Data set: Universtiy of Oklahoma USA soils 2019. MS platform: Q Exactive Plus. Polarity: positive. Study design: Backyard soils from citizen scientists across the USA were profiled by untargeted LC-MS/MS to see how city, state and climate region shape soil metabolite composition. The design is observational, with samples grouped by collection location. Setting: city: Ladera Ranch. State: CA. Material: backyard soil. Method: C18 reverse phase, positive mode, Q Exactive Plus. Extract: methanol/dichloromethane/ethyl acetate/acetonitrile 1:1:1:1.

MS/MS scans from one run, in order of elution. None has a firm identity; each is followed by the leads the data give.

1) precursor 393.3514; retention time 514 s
mz=55.0550 | abundance=11 | annotation=C4H7+ / mz=67.0549 | abundance=15 | annotation=C5H7+ / mz=69.0704 | abundance=34 | annotation=C5H9+ / mz=81.0704 | abundance=39 | annotation=C6H9+ / mz=83.0860 | abundance=12 | annotation=C6H11+ / mz=93.0703 | abundance=19 | annotation=C7H9+
mz=95.0859 | abundance=68 | annotation=C7H11+ / mz=105.0700 | abundance=22 | annotation=C8H9+ / mz=107.0858 | abundance=26 | annotation=C8H11+ / mz=109.1013 | abundance=32 | annotation=C8H13+ / mz=119.0857 | abundance=22 | annotation=C9H11+ / mz=121.1014 | abundance=22 | annotation=C9H13+
mz=123.1170 | abundance=12 | annotation=C9H15+ / mz=131.0858 | abundance=10 | annotation=C10H11+ / mz=133.1008 | abundance=17 | annotation=C10H13+ / mz=135.1167 | abundance=11 | annotation=C10H15+ / mz=137.1323 | abundance=14 | annotation=C10H17+ / mz=145.1013 | abundance=12 | annotation=C11H13+
mz=147.1171 | abundance=15 | annotation=C11H15+ / mz=149.1324 | abundance=24 | annotation=C11H17+ / mz=157.1012 | abundance=12 | annotation=C12H13+ / mz=159.1168 | abundance=15 | annotation=C12H15+ / mz=163.1479 | abundance=15 | annotation=C12H19+ / mz=171.1163 | abundance=11 | annotation=C13H15+
mz=173.1324 | abundance=11 | annotation=C13H17+ / mz=177.1639 | abundance=11 | annotation=C13H21+ / mz=187.1476 | abundance=16 | annotation=C14H19+ / mz=201.1641 | abundance=10 | annotation=C15H21+ / mz=203.1798 | abundance=11 | annotation=C15H23+ / mz=213.1636 | abundance=17 | annotation=C16H21+
mz=215.1784 | abundance=19 / mz=241.1958 | abundance=12 | annotation=C18H25+ / mz=255.2097 | abundance=18 / mz=269.2266 | abundance=13 | annotation=C20H29+ / mz=375.3062 | abundance=9 / mz=393.3521 | abundance=100 | annotation=C29H45+ precursor
Call: Tentative composition C29H45+.

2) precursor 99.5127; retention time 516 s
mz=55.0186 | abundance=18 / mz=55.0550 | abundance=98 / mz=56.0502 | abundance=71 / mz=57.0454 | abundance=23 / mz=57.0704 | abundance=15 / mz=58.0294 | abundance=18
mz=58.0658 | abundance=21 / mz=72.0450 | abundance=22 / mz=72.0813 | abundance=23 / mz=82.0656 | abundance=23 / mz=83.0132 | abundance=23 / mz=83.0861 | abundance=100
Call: Formula: undetermined. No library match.

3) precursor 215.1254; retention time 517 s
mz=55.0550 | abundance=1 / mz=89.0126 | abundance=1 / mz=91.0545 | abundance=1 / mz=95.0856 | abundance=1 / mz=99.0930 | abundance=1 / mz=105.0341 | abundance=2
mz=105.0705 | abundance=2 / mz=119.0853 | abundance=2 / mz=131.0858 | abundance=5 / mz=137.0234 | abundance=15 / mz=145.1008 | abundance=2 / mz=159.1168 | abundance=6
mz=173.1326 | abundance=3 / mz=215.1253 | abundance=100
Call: Formula: undetermined. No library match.

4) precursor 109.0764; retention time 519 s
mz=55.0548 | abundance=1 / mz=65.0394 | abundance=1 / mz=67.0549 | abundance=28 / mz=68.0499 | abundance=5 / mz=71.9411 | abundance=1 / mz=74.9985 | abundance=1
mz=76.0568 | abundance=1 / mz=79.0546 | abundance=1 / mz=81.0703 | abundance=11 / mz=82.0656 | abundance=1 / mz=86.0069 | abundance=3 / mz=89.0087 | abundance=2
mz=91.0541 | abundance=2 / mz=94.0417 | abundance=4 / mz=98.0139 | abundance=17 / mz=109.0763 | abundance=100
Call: Ion C6H9N2+, likely [M+H]+ of C6H8N2; structure open.

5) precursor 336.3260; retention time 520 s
mz=55.0550 | abundance=70 | annotation=C4H7+ / mz=57.0706 | abundance=29 | annotation=C4H9+ / mz=67.0548 | abundance=61 | annotation=C5H7+ / mz=69.0705 | abundance=97 | annotation=C5H9+ / mz=69.9072 | abundance=31 / mz=71.0861 | abundance=15 | annotation=C5H11+
mz=79.0546 | abundance=17 | annotation=C6H7+ / mz=81.0703 | abundance=100 | annotation=C6H9+ / mz=83.0860 | abundance=75 | annotation=C6H11+ / mz=91.0548 | abundance=9 | annotation=C7H7+ / mz=93.0701 | abundance=29 | annotation=C7H9+ / mz=95.0859 | abundance=100 | annotation=C7H11+
mz=97.0650 | abundance=7 | annotation=C6H9O+ / mz=97.1014 | abundance=41 | annotation=C7H13+ / mz=105.0702 | abundance=8 | annotation=C8H9+ / mz=107.0857 | abundance=18 | annotation=C8H11+ / mz=109.1014 | abundance=51 | annotation=C8H13+ / mz=111.0805 | abundance=6 | annotation=C7H11O+
mz=111.1170 | abundance=18 | annotation=C8H15+ / mz=114.0914 | abundance=15 | annotation=C6H12NO+ / mz=119.0859 | abundance=7 | annotation=C9H11+ / mz=121.1010 | abundance=21 | annotation=C9H13+ / mz=123.1172 | abundance=27 | annotation=C9H15+ / mz=125.0960 | abundance=5 | annotation=C8H13O+
mz=128.1069 | abundance=7 | annotation=C7H14NO+ / mz=133.1013 | abundance=15 | annotation=C10H13+ / mz=135.1167 | abundance=22 | annotation=C10H15+ / mz=137.1327 | abundance=6 | annotation=C10H17+ / mz=142.1228 | abundance=5 | annotation=C8H16NO+ / mz=147.1169 | abundance=7 | annotation=C11H15+
mz=149.1328 | abundance=8 | annotation=C11H17+ / mz=198.1851 | abundance=6 | annotation=C12H24NO+ / mz=301.2875 | abundance=35 / mz=319.2992 | abundance=92 | annotation=C22H39O+ / mz=324.2389 | abundance=5 / mz=336.3249 | abundance=59 | annotation=C22H42NO+ precursor
Call: Tentatively the lipid FA 22:2 amide (C22H41NO, [M+H]+).

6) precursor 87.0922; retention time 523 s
mz=59.0610 | abundance=10 | annotation=C2H7N2+ / mz=70.0657 | abundance=72 | annotation=C4H8N+ / mz=87.0920 | abundance=100 | annotation=C4H11N2+ precursor
Call: Ion C4H11N2+, likely [M+H]+ of C4H10N2; structure open.

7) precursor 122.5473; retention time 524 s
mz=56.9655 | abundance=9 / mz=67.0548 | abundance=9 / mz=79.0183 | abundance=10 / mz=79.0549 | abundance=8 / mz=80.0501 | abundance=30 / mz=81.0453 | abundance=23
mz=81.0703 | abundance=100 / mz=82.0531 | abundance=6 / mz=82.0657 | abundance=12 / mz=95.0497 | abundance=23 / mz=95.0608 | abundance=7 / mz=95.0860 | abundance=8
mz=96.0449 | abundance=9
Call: Formula: undetermined. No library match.

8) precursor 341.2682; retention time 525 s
mz=55.0551 | abundance=3 / mz=57.0706 | abundance=22 | annotation=C4H9+ from *CCCC / mz=67.0548 | abundance=10 | annotation=C5H7+ / mz=69.0706 | abundance=4 | annotation=C5H9+ / mz=69.9425 | abundance=2 / mz=71.0134 | abundance=3
mz=71.0861 | abundance=18 | annotation=C5H11+ / mz=81.0704 | abundance=15 | annotation=C6H9+ / mz=83.0860 | abundance=6 | annotation=C6H11+ / mz=95.0860 | abundance=15 | annotation=C7H11+ / mz=97.1015 | abundance=6 | annotation=C7H13+ / mz=99.0081 | abundance=100 | annotation=C4H3O3+
mz=107.0857 | abundance=3 / mz=109.1014 | abundance=9 | annotation=C8H13+ / mz=117.0183 | abundance=60 | annotation=C4H5O4+ / mz=123.1170 | abundance=3 / mz=129.8603 | abundance=2 / mz=341.2650 | abundance=3 | annotation=C20H37O4+ precursor
Call: [M+H]+ of C20H36O4, probably Bis(2-ethylhexyl), CCCCC(CC)COC(=O)C=CC(=O)OCC(CC)CCCC. Class: Fatty Acyls.
Candidates for C20H36O4 [M+H]+, with the chance of each: Bis(2-ethylhexyl), CCCCC(CC)COC(=O)C=CC(=O)OCC(CC)CCCC: 76%; not listed: 24%

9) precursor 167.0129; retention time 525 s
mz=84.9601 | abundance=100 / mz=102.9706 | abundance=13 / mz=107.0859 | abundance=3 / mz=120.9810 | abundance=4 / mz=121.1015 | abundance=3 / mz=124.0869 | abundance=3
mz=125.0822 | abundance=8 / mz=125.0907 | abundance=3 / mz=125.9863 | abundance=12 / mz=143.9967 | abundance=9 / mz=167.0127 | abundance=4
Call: Reads as inorganic or metal-containing ion.

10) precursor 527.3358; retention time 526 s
mz=69.9425 | abundance=8 / mz=91.0546 | abundance=45 | annotation=C7H7+ / mz=105.0702 | abundance=20 | annotation=C8H9+ / mz=133.1012 | abundance=100 | annotation=C10H13+ / mz=147.0796 | abundance=8 / mz=161.0937 | abundance=7 | annotation=C9H14NaO+
mz=191.1041 | abundance=43 | annotation=C10H16NaO2+ / mz=283.2635 | abundance=4 / mz=284.2659 | abundance=4 / mz=359.2177 | abundance=4 / mz=527.3401 | abundance=10 | annotation=C30H48NaO6+ precursor
Call: Ion C30H48NaO6+, likely [M+Na]+ of C30H48O6; structure open. This scan alone may not settle the call.

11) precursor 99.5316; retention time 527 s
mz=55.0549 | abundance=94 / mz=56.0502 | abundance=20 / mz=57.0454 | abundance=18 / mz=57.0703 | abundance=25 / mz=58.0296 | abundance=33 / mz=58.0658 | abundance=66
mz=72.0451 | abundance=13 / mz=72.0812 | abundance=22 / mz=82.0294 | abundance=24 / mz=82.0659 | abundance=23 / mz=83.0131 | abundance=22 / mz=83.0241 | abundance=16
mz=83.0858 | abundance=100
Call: Formula: undetermined. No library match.

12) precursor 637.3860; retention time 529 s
mz=79.0547 | abundance=3 / mz=81.0706 | abundance=3 / mz=91.0546 | abundance=3 / mz=93.0702 | abundance=10 | annotation=C7H9+ / mz=95.0860 | abundance=3 / mz=105.0702 | abundance=4
mz=107.0496 | abundance=2 / mz=107.0859 | abundance=4 | annotation=C8H11+ / mz=109.1014 | abundance=4 / mz=121.1011 | abundance=2 / mz=123.1164 | abundance=2 / mz=131.0854 | abundance=4
mz=133.1018 | abundance=7 | annotation=C10H13+ / mz=193.0857 | abundance=7 | annotation=C11H13O3+ / mz=211.0957 | abundance=14 / mz=321.1819 | abundance=27 | annotation=C20H26NaO2+ / mz=323.1985 | abundance=3 / mz=337.1768 | abundance=100 | annotation=C20H26NaO3+
mz=339.1921 | abundance=42 / mz=378.2010 | abundance=3 / mz=407.2238 | abundance=8 | annotation=C26H31O4+ / mz=421.2353 | abundance=3 / mz=428.2038 | abundance=2 / mz=429.2080 | abundance=3
mz=433.2002 | abundance=2 / mz=443.2247 | abundance=3 / mz=472.2248 | abundance=2 / mz=473.2343 | abundance=9 | annotation=C30H33O5+ / mz=485.2300 | abundance=3 / mz=499.2132 | abundance=3
mz=503.2460 | abundance=4 / mz=549.2862 | abundance=2 / mz=559.2728 | abundance=24 / mz=587.2637 | abundance=3 / mz=619.2881 | abundance=20 / mz=637.3929 | abundance=41 | annotation=C40H54NaO5+ precursor
Call: Tentative composition C40H54NaO5+. Another ion of the same compound would help confirm this.

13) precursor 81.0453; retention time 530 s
mz=53.0394 | abundance=11 / mz=54.0346 | abundance=97 | annotation=C3H4N+ / mz=79.0546 | abundance=59 / mz=81.0453 | abundance=100 | annotation=C4H5N2+ precursor
Call: Ion C4H5N2+, likely [M+H]+ of C4H4N2; structure open.
Candidates for C4H4N2 [M+H]+, with the chance of each: Pyrazine, c1cnccn1: 22%; Pyrimidine, c1cncnc1: 16%; Pyridazine, c1ccnnc1: 5%; not listed: 57%

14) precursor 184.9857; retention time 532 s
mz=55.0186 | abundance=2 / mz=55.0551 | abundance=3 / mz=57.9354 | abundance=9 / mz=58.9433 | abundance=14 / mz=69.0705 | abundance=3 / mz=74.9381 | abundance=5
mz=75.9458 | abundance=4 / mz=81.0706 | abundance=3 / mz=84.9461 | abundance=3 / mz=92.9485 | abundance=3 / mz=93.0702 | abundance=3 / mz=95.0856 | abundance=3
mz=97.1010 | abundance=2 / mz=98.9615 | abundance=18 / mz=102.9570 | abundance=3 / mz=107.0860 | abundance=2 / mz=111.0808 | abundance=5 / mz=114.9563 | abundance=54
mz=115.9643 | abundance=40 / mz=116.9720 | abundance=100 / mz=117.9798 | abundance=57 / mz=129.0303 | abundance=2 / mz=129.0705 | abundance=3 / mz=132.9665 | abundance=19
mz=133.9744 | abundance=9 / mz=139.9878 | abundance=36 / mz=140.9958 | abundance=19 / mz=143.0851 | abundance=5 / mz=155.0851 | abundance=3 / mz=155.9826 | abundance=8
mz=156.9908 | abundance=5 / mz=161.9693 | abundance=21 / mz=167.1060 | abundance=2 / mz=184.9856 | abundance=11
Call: Reads as inorganic or metal-containing ion.

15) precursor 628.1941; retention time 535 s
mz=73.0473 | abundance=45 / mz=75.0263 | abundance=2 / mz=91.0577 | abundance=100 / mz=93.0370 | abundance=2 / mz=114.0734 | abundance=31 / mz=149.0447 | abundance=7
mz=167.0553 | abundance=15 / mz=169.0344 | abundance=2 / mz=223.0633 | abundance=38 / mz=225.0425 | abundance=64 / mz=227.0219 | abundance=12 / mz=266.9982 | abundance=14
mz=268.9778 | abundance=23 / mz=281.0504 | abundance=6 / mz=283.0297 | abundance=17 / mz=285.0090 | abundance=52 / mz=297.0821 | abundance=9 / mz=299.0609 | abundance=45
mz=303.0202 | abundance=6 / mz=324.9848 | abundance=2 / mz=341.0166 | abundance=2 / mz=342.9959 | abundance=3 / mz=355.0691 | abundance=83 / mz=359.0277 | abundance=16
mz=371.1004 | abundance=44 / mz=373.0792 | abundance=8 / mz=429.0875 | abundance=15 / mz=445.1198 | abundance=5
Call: Reads as siloxane background ion.

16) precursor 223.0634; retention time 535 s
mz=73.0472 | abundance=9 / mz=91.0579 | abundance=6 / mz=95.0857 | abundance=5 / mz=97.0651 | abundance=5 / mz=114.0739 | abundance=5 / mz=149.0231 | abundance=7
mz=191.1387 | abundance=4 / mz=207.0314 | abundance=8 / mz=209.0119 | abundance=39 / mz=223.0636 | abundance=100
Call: Reads as metal adduct ion.
